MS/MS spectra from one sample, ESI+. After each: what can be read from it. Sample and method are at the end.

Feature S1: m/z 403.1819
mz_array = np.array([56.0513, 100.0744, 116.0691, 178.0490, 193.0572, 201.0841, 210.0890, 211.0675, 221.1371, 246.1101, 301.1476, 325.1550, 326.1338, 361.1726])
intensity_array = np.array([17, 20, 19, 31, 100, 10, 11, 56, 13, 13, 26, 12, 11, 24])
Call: Ion formula probably C16H27N4O8+. Estimated probability 0.58. tR 512 s.
Structure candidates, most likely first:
Schizokinen, CC(=O)N(O)CCCNC(=O)CC(O)(CC(=O)NCCCN(O)C(C)=O)C(=O)O as [M+H-H2O]+, p=14%
CC(=O)N(O)CCCNC(=O)CC1(O)CC(=O)N(CCCN(O)C(C)=O)C1=O as [M+H]+, p=7%
something else, p=79%

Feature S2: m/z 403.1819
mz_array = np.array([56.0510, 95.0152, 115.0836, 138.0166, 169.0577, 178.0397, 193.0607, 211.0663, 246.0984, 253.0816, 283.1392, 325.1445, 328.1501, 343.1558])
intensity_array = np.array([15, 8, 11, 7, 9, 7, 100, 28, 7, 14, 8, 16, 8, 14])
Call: Ion formula probably C16H27N4O8+. Estimated probability 0.75. tR 511 s.
Structure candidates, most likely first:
Schizokinen, CC(=O)N(O)CCCNC(=O)CC(O)(CC(=O)NCCCN(O)C(C)=O)C(=O)O as [M+H-H2O]+, p=30%
CC(=O)N(O)CCCNC(=O)CC1(O)CC(=O)N(CCCN(O)C(C)=O)C1=O as [M+H]+, p=16%
something else, p=54%

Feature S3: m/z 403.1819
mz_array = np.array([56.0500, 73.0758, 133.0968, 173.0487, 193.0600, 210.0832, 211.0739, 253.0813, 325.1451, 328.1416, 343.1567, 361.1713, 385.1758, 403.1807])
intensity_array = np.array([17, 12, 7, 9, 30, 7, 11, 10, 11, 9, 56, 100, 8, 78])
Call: Ion C16H27N4O8+, likely [M+H]+ of C16H26N4O8; structure open. tR 511 s.

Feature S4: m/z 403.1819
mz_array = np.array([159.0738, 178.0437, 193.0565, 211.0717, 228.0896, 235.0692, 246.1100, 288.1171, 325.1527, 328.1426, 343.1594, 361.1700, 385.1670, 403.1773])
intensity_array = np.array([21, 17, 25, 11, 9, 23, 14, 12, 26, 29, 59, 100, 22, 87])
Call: Losses from the precursor: C2H2O to 361.1700, C2H4O2 to 343.1594. tR 513 s.

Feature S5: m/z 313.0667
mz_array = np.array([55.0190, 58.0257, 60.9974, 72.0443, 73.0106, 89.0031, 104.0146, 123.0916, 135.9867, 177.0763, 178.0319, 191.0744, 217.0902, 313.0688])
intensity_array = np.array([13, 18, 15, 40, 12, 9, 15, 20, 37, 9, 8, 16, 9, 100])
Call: Low-mass fragments fit 123.0916 C7H11N2+, 72.0443 C3H6NO+. tR 511 s.

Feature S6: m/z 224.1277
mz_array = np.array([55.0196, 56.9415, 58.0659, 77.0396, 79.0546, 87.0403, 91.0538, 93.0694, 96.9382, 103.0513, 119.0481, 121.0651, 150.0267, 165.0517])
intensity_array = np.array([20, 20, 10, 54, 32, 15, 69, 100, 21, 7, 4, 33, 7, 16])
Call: Ion formula C12H18NO3+; adduct and structure open. A better scan would help confirm this. Estimated probability 0.98. tR 508 s.
Structure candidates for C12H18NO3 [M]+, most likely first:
tyrosine betaine, C[N+](C)(C)C(Cc1ccc(O)cc1)C(=O)O, p=9%
C[N+](C)(C)CC(OC(=O)O)c1ccccc1 (in silico), p=4%
something else, p=87%

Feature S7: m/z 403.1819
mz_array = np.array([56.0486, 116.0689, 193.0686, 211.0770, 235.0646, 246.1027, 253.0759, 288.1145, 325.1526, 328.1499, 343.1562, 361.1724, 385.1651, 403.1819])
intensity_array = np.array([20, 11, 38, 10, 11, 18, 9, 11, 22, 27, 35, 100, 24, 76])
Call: Ion formula probably C16H27N4O8+. tR 510 s.

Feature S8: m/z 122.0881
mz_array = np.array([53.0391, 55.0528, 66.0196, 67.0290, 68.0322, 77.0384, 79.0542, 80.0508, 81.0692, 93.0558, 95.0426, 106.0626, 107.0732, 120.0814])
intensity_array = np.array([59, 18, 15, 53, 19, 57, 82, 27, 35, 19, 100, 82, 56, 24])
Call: Unknown. tR 508 s.

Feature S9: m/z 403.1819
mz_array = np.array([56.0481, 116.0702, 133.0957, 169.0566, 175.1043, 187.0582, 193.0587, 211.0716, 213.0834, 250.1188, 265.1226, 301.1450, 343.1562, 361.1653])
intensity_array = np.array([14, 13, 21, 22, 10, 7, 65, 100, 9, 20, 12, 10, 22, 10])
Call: Ion formula C16H27N4O8+; adduct and structure open. A better scan would help confirm this. tR 513 s.

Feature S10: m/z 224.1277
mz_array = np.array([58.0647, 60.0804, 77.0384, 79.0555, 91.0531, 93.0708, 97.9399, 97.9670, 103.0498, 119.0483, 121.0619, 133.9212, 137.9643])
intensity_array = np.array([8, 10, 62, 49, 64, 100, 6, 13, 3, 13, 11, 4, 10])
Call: Ion formula C12H18NO3+; adduct and structure open. A better scan would help confirm this. tR 509 s.

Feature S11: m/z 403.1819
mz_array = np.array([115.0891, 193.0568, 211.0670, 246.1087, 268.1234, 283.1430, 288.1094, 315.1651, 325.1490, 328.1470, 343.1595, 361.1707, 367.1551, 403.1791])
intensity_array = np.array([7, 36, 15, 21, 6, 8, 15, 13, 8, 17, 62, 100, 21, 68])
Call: Ion C16H27N4O8+, likely [M+H]+ of C16H26N4O8; structure open. Estimated probability 0.90. tR 512 s.
Structure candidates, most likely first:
CC(=O)N(O)CCCNC(=O)CC1(O)CC(=O)N(CCCN(O)C(C)=O)C1=O as [M+H]+, p=44%
Schizokinen, CC(=O)N(O)CCCNC(=O)CC(O)(CC(=O)NCCCN(O)C(C)=O)C(=O)O as [M+H-H2O]+, p=28%
something else, p=28%

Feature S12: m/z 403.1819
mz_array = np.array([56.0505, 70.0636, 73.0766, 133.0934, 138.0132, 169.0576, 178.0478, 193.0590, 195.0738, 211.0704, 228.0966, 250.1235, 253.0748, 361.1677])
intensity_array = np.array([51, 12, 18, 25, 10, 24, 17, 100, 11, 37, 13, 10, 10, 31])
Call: Fragment formulas: 228.0966 C9H14N3O4+, 211.0704 C9H11N2O4+, 193.0590 C9H9N2O3+, 73.0766 C3H9N2+. Ion formula probably C16H27N4O8+. Estimated probability 0.82. tR 511 s.
Structure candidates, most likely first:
Schizokinen, CC(=O)N(O)CCCNC(=O)CC(O)(CC(=O)NCCCN(O)C(C)=O)C(=O)O as [M+H-H2O]+, p=22%
CC(=O)N(O)CCCNC(=O)CC1(O)CC(=O)N(CCCN(O)C(C)=O)C1=O as [M+H]+, p=21%
something else, p=57%

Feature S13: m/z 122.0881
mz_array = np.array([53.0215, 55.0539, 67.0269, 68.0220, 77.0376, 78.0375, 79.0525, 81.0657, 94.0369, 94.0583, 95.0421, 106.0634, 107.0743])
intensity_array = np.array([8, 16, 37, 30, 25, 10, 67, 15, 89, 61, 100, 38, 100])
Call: Not annotated. tR 508 s.

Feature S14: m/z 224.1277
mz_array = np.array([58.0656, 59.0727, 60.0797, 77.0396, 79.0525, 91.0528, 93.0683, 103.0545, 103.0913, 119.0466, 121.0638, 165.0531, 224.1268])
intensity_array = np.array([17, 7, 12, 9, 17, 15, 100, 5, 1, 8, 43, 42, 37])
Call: Ion formula C12H18NO3+; adduct and structure open. A better scan would help confirm this. Estimated probability 0.98. tR 509 s.

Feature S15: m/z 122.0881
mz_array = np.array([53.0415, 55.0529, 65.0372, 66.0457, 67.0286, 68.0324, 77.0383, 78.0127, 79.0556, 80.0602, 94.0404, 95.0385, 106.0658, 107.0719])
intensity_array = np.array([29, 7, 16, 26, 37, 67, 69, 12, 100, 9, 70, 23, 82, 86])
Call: Unknown. tR 509 s.

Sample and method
MS platform: 6530A Q-TOF LC/MS
Preparation in this study: Standards analysed by LC-MS/MS on an Agilent 6530A Q-TOF with collision energies of 10, 20 and 30 eV.
Study design: MS2 spectra of purified schizokinen and its analogues (schizokinen, schizokinen A, N-deoxy-schizokinen, N-deoxy-schizokinen A) were acquired at three collision energies for molecular networking. The runs are standards named by precursor m/z.
Sample: run type: standard
Title: Schizokinen and its analogues - MS2 - molecular networking
Keywords: Schizokinen derivatives MS2
Accession: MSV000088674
